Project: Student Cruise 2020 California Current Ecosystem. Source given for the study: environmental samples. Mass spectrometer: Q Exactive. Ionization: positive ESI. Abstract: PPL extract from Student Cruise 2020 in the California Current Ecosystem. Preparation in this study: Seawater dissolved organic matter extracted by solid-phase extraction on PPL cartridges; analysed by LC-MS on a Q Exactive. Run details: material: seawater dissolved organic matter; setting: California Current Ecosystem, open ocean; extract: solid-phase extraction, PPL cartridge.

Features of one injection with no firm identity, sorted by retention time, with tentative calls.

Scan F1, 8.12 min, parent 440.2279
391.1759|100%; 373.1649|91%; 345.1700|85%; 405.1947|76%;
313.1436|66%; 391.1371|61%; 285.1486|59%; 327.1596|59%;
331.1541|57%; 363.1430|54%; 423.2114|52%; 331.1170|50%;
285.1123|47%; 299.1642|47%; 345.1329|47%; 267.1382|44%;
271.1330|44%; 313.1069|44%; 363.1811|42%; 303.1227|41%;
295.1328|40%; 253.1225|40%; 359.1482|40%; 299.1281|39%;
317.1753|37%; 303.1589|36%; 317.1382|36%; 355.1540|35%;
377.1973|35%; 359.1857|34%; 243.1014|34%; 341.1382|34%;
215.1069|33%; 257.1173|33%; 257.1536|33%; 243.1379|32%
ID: C22H34NO8+; most likely C22H30O8 as [M+NH4]+. No structure assigned.

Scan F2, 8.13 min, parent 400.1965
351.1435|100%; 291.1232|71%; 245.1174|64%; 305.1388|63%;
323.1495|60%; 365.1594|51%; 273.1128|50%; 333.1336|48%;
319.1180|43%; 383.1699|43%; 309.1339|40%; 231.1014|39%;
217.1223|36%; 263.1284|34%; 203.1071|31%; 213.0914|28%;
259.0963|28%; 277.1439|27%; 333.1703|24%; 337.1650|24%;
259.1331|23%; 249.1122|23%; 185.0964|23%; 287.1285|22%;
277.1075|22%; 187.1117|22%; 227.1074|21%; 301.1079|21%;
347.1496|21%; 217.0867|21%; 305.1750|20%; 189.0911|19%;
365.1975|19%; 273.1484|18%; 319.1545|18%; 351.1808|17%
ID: C19H30NO8+; most likely C19H26O8 as [M+NH4]+. No structure assigned.
Annotated peaks: m/z 347.1496 C19H23O6+ (2 H2O + NH3 lost) | m/z 337.1650 C18H25O6+ (CH5NO2 lost) | m/z 333.1336 C18H21O6+ (CH9NO2 lost) | m/z 323.1495 C17H23O6+ (C2H7NO2 lost) | m/z 319.1545 C18H23O5+ (CH7NO3 lost) | m/z 319.1180 C17H19O6+ (C2H11NO2 lost) | m/z 309.1339 C16H21O6+ (C3H9NO2 lost) | m/z 305.1750 C18H25O4+ (CH5NO4 lost) | m/z 305.1388 C17H21O5+ (C2H9NO3 lost) | m/z 301.1079 C17H17O5+ (C2H13NO3 lost) | m/z 291.1232 C16H19O5+ | m/z 287.1285 C17H19O4+ | m/z 277.1439 C16H21O4+ | m/z 273.1128 C16H17O4+ | m/z 263.1284 C15H19O4+ | m/z 259.1331 C16H19O3+ | m/z 249.1122 C14H17O4+ | m/z 217.1223 C14H17O2+ | m/z 217.0867 C13H13O3+ | m/z 213.0914 C14H13O2+ | m/z 203.1071 C13H15O2+ | m/z 189.0911 C12H13O2+ | m/z 187.1117 C13H15O+ | m/z 185.0964 C13H13O+

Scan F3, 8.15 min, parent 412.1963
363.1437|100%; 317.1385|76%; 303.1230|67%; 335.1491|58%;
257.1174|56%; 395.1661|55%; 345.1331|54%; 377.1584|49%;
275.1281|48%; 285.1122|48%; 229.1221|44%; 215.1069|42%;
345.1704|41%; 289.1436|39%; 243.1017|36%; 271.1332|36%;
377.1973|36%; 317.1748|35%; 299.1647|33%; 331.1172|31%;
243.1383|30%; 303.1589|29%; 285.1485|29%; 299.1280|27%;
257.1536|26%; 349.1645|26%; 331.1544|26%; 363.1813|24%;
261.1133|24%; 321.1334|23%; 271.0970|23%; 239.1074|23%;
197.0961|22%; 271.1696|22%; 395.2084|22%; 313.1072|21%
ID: C20H30NO8+; most likely C20H26O8 as [M+NH4]+. No structure assigned.

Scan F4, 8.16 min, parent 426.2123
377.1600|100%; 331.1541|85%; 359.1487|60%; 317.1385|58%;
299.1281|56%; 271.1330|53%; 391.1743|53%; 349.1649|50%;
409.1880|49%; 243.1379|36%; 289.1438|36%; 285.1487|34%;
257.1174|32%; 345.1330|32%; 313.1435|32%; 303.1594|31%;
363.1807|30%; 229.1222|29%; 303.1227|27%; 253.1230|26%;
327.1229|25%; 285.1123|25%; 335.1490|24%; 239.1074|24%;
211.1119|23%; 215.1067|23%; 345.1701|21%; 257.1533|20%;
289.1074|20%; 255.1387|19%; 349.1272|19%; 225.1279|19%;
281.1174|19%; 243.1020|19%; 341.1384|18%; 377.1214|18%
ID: C21H32NO8+; most likely C21H28O8 as [M+NH4]+. No structure assigned.

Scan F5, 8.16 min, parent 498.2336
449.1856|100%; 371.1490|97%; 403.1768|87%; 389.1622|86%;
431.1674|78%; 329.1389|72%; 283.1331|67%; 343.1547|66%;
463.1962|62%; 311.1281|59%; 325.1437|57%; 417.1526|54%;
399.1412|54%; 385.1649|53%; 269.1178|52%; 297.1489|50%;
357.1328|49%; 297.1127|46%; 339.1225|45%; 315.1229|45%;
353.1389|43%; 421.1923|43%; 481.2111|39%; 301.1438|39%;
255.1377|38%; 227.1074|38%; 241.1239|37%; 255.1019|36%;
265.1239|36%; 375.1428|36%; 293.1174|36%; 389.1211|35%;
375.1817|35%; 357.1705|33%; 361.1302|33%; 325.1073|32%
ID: C24H36NO10+; most likely C24H32O10 as [M+NH4]+. No structure assigned.

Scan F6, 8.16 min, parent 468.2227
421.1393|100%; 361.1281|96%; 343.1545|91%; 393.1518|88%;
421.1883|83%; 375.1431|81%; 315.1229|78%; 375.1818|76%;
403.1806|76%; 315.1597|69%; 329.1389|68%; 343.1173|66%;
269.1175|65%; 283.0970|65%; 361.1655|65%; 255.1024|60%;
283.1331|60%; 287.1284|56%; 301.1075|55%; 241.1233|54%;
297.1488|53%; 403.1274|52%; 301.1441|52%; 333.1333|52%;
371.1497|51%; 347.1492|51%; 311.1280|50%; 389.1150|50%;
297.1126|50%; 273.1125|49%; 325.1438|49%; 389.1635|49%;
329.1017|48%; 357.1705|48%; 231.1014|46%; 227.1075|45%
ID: Ion formula probably C23H34NO9+.

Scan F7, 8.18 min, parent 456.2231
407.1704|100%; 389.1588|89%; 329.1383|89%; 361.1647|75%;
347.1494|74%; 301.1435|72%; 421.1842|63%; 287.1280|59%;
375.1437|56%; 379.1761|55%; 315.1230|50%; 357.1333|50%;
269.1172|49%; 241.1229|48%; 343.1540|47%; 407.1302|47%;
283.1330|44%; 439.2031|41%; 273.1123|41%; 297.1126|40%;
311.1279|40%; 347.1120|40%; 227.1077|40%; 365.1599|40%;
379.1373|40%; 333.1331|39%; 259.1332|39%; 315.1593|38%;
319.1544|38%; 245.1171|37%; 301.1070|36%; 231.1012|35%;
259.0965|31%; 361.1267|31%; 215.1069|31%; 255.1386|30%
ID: C22H34NO9+; most likely C22H30O9 as [M+NH4]+. No structure assigned.

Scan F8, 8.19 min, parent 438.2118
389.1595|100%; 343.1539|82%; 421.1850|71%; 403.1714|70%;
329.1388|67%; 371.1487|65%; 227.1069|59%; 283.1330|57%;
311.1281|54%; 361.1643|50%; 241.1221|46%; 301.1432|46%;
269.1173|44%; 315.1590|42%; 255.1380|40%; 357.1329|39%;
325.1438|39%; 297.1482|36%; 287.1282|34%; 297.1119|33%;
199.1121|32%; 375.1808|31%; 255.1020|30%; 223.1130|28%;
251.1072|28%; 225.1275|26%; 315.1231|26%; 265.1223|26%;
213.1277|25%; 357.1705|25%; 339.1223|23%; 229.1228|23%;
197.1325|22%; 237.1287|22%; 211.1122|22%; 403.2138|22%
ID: C22H32NO8+; most likely C22H28O8 as [M+NH4]+. No structure assigned.

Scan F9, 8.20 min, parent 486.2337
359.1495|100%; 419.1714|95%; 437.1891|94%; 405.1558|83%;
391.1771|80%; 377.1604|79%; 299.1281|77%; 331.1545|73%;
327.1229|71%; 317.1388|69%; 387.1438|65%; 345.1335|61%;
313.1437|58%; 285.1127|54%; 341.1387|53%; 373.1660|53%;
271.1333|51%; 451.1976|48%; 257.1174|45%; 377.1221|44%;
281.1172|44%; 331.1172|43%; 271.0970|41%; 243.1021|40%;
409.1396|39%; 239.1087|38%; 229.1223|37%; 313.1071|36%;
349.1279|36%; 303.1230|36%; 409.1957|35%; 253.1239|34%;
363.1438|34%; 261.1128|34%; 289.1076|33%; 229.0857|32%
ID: The ion is C23H36NO10+.

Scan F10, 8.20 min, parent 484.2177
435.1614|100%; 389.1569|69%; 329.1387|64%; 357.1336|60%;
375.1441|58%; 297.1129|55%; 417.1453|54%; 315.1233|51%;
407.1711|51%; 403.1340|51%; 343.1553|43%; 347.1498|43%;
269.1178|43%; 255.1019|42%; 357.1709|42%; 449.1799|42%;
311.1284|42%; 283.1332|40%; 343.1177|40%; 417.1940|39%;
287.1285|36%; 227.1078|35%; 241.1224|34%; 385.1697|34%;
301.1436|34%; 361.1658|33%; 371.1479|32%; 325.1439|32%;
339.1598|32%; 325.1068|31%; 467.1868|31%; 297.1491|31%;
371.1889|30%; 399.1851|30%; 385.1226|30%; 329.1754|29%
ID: The ion is C23H34NO10+.

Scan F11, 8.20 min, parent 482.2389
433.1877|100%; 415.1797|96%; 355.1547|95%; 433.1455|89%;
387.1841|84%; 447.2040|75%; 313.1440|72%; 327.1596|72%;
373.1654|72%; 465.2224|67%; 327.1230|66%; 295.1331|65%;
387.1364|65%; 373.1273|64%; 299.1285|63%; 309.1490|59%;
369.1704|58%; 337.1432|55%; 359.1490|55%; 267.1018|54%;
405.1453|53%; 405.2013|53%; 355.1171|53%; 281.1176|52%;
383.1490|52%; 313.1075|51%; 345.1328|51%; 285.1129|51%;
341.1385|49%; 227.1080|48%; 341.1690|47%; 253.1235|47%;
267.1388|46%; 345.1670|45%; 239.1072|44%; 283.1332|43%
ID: The ion is C24H36NO9+. Some main peaks are unassigned, so the spectrum may be mixed.

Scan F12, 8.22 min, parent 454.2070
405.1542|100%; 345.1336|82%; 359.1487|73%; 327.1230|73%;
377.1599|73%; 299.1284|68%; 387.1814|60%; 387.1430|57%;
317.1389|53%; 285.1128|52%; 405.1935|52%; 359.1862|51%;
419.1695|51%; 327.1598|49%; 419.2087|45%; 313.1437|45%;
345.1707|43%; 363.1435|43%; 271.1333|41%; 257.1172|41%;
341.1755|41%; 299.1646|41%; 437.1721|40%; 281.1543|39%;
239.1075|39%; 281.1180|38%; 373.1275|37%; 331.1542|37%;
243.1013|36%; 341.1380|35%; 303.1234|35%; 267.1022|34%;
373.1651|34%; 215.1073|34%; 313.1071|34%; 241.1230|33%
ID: C22H32NO9+; most likely C22H28O9 as [M+NH4]+. No structure assigned.

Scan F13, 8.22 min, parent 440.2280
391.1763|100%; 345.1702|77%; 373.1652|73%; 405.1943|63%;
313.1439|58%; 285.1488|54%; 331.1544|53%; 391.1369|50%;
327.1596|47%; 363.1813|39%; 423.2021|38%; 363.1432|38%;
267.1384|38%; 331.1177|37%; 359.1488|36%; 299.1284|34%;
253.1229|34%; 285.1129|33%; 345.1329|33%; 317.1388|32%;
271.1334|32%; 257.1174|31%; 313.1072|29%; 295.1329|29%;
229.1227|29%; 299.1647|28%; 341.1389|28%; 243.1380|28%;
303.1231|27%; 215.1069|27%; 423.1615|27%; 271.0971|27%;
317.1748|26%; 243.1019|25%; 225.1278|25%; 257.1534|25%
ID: C22H34NO8+; most likely C22H30O8 as [M+NH4]+. No structure assigned.

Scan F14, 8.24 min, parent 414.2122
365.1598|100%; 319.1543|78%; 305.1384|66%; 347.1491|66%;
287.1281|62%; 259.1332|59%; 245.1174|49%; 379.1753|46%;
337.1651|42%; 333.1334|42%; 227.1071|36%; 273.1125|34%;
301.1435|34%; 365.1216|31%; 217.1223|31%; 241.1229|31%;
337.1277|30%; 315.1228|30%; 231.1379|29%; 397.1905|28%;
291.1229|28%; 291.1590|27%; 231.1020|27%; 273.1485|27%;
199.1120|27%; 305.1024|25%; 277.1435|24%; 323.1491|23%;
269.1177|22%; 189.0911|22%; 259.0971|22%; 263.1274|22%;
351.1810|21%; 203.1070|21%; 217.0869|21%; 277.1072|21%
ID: C20H32NO8+; most likely C20H28O8 as [M+NH4]+. No structure assigned.

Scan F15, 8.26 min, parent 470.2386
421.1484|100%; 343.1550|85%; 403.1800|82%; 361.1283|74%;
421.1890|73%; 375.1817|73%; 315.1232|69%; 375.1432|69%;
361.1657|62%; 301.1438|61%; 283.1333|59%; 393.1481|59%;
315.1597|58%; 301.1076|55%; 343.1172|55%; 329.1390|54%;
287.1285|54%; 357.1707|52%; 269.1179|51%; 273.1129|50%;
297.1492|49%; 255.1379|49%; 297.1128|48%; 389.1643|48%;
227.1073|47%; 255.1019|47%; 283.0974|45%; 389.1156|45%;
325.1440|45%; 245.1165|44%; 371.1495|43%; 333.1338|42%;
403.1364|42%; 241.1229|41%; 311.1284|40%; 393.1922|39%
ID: The ion is C23H36NO9+. Some main peaks are unassigned, so the spectrum may be mixed.

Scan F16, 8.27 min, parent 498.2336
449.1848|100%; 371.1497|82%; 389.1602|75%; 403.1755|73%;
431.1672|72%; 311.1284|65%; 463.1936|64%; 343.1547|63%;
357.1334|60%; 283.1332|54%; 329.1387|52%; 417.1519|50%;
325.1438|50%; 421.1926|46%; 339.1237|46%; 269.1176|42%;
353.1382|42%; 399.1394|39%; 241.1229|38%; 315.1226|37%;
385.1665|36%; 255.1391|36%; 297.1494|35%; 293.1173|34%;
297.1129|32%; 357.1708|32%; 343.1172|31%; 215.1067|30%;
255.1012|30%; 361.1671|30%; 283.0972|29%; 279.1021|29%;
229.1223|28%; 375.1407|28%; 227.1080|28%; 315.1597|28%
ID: C24H36NO10+; most likely C24H32O10 as [M+NH4]+. No structure assigned.
